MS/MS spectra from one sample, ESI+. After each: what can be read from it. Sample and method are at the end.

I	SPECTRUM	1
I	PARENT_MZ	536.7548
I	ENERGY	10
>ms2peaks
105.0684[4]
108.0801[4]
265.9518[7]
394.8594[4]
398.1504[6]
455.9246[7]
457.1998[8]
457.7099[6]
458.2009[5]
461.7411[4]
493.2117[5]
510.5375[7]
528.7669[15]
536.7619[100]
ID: No confident formula. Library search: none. It comes off at 5.5 min.

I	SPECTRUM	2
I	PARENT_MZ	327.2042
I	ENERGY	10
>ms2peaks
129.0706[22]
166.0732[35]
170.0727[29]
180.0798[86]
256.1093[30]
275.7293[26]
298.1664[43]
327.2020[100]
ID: Best ion formula, uncertain: C20H27N2O2+. (p = 0.64). It comes off at 5.5 min.
Fragment ions: 166.0732 C8H10N2O2+•; 170.0727 C12H10O+•; 180.0798 C13H10N+; 298.1664 C18H22N2O2+•; 327.2020 C20H27N2O2+ (precursor)

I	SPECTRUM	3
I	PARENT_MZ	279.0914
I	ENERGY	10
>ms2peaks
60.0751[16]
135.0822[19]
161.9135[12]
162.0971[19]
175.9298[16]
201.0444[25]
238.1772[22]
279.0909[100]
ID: [M+H]+ of C18H15OP; best candidate, uncertain: Triphenylphosphine oxide, O=P(c1ccccc1)(c1ccccc1)c1ccccc1. It comes off at 5.5 min.

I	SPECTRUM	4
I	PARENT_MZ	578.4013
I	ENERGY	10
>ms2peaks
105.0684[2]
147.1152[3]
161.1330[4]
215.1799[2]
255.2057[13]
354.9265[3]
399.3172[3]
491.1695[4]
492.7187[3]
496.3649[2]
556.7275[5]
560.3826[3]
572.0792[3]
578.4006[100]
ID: Best ion formula, uncertain: C33H56NO7+. It comes off at 5.5 min.

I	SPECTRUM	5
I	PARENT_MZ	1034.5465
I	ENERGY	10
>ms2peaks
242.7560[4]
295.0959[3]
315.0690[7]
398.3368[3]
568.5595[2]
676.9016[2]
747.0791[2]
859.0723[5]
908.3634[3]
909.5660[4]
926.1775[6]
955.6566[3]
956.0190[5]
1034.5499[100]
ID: Tentatively Tomatine, CC1CCC2(NC1)OC1CC3C4CCC5CC(OC6OC(CO)C(OC7OC(CO)C(O)C(OC8OCC(O)C(O)C8O)C7OC7OC(CO)C(O)C(O)C7O)C(O)C6O)CCC5(C)C4CCC3(C)C1C2C or a related isomer (C50H83NO21, [M+H]+). It comes off at 5.5 min.

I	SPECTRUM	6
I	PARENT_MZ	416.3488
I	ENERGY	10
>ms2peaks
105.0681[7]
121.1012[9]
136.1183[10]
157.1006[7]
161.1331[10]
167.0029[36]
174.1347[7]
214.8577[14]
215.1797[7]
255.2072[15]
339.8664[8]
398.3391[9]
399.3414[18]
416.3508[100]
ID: Best ion formula, uncertain: C27H46NO2+. Possibly formed in the source. It comes off at 5.5 min.

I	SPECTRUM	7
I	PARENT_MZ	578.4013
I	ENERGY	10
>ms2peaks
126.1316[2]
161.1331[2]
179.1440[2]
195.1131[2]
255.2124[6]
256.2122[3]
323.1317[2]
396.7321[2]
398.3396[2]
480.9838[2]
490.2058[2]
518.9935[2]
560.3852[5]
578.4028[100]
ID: Best ion formula, uncertain: C33H56NO7+. It comes off at 5.5 min.

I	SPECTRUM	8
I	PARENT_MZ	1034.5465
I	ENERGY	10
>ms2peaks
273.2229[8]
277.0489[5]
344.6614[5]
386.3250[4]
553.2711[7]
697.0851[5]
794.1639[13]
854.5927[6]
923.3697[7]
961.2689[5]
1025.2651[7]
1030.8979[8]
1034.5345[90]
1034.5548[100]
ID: Best ion formula, uncertain: C50H84NO21+. It comes off at 5.5 min.

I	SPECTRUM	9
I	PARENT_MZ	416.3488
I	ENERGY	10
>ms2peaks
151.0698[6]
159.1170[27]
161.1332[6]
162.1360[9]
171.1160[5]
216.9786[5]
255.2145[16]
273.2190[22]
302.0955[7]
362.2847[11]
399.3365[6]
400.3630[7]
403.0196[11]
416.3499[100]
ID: Best ion formula, uncertain: C27H46NO2+. It comes off at 5.5 min.

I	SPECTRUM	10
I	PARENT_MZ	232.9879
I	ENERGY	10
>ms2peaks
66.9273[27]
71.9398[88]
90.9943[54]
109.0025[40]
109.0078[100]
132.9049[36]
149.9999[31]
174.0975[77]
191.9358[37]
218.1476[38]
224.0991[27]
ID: Best ion formula, uncertain: C6H12Cl2O3P+. Some main peaks are unassigned, so the spectrum may be mixed. It comes off at 5.5 min.

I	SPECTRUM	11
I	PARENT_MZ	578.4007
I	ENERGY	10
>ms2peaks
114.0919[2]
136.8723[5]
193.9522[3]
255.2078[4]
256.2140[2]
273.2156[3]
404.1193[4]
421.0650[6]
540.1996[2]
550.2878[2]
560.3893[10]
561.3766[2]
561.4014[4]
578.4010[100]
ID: Best ion formula, uncertain: C33H56NO7+. It comes off at 5.6 min.

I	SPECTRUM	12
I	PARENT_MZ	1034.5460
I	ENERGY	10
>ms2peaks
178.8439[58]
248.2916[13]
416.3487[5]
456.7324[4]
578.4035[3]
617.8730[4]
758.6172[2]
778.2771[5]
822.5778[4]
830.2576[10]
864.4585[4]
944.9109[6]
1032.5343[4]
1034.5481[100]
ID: The ion is C50H84NO21+. It comes off at 5.6 min.

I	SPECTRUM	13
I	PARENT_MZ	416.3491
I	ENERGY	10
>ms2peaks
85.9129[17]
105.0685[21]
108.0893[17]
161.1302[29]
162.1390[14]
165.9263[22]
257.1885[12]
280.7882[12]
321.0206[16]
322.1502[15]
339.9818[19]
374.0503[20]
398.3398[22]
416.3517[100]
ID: The ion is C27H46NO2+. Some main peaks are unassigned, so the spectrum may be mixed. It comes off at 5.6 min.

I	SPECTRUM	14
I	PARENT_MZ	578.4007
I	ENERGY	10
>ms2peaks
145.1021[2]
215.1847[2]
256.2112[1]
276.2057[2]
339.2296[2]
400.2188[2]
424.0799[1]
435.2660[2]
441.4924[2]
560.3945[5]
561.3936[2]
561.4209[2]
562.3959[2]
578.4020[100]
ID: Best ion formula, uncertain: C33H56NO7+. This scan alone may not settle the call. It comes off at 5.6 min.

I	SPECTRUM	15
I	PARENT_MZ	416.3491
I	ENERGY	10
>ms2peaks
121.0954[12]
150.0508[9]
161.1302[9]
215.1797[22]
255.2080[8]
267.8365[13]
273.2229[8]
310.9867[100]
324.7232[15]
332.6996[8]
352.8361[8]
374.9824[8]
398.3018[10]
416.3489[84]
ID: Best ion formula, uncertain: C27H46NO2+. This scan alone may not settle the call. Some main peaks are unassigned, so the spectrum may be mixed. It comes off at 5.6 min.

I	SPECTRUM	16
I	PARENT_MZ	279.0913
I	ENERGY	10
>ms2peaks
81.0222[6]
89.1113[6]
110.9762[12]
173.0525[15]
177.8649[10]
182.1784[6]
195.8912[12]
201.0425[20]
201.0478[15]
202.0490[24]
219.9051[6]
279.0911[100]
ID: The ion is C18H16OP+. It comes off at 5.6 min.

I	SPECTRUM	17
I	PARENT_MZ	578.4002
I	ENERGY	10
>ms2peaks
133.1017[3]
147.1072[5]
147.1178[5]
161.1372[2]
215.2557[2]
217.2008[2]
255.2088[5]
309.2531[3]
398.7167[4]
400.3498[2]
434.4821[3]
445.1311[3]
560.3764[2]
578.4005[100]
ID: Best ion formula, uncertain: C33H56NO7+. It comes off at 5.6 min.

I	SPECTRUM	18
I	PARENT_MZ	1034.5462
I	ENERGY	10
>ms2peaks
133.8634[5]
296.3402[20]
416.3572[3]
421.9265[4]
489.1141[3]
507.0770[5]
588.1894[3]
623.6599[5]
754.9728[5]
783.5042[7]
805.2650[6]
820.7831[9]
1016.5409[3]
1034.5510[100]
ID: Best ion formula, uncertain: C50H84NO21+. It comes off at 5.6 min.

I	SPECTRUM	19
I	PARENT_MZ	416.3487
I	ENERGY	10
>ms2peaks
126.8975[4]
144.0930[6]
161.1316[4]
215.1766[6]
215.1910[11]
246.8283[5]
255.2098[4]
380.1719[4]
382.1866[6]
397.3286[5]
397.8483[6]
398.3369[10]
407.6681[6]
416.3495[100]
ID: Best ion formula, uncertain: C27H46NO2+. This scan alone may not settle the call. It comes off at 5.6 min.

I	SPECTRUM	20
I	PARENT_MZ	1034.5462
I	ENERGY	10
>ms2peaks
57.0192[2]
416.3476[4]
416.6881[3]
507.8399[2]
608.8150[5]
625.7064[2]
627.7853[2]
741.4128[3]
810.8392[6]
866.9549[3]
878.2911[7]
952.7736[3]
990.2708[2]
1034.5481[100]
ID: Best ion formula, uncertain: C50H84NO21+. It comes off at 5.6 min.

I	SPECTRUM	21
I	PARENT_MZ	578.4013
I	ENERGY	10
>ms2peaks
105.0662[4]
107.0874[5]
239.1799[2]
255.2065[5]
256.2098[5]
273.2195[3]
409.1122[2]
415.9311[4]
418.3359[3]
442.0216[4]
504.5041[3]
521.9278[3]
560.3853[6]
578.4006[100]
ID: Best ion formula, uncertain: C33H56NO7+. This scan alone may not settle the call. It comes off at 5.6 min.

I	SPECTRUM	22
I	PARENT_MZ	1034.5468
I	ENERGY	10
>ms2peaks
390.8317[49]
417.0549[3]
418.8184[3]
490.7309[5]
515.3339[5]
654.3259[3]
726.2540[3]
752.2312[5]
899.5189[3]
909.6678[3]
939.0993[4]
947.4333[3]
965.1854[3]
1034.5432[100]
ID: Best ion formula, uncertain: C50H84NO21+. This scan alone may not settle the call. It comes off at 5.6 min.

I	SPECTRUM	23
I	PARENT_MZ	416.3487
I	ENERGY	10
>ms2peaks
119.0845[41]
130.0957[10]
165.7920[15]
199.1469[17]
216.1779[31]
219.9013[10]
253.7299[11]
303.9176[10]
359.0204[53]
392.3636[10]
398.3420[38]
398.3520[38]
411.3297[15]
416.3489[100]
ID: Best ion formula, uncertain: C27H46NO2+. Possibly formed in the source. It comes off at 5.6 min.

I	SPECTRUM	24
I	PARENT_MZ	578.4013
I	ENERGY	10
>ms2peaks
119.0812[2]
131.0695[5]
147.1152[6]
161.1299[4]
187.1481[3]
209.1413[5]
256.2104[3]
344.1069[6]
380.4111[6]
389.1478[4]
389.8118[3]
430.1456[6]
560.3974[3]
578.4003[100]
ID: Best ion formula, uncertain: C33H56NO7+. This scan alone may not settle the call. It comes off at 5.6 min.

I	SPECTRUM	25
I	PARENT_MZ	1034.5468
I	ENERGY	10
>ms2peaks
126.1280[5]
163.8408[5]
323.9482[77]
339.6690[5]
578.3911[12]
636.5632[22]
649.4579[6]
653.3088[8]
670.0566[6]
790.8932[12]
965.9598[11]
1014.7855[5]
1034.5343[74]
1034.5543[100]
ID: Best ion formula, uncertain: C50H84NO21+. It comes off at 5.6 min.

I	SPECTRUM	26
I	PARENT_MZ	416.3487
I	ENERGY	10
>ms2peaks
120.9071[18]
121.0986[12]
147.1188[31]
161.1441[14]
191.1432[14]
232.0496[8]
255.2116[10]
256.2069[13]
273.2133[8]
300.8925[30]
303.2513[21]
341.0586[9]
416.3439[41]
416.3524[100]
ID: Best ion formula, uncertain: C27H46NO2+. Possibly formed in the source. It comes off at 5.6 min.

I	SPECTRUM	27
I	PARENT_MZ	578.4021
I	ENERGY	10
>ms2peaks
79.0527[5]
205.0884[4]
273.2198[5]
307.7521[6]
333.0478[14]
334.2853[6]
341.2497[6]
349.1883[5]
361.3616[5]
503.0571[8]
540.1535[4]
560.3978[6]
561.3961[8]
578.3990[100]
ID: Best ion formula, uncertain: C33H56NO7+. This scan alone may not settle the call. It comes off at 5.6 min.

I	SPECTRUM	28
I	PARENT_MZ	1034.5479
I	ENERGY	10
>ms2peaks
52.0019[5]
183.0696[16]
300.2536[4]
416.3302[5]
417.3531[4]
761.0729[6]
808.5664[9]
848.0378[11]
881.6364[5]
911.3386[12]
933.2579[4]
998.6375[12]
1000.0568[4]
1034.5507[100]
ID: Best ion formula, uncertain: C50H84NO21+. It comes off at 5.6 min.

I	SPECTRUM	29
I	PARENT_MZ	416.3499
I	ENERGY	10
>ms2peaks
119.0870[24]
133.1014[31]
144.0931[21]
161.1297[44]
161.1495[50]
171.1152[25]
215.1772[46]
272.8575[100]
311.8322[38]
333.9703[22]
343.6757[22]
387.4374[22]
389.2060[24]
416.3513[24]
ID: Best ion formula, uncertain: C27H46NO2+. This scan alone may not settle the call. Some main peaks are unassigned, so the spectrum may be mixed. It comes off at 5.7 min.

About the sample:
MS platform: Waters SYNAPT G2-S
